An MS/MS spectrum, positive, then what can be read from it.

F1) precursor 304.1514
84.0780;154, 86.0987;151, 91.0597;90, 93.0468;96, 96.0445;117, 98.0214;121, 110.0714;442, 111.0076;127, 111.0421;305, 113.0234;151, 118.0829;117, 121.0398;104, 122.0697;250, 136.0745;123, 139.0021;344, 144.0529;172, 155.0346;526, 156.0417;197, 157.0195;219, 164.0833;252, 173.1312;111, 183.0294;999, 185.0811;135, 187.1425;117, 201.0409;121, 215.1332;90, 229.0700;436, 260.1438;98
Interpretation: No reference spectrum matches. No formula scored well. Elutes at 0.6 min.

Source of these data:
Sample origin: Mus musculus
MS platform: impact
This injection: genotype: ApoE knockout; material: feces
Study: ApoE-Knockout Mice Hypoxia Antibiotics
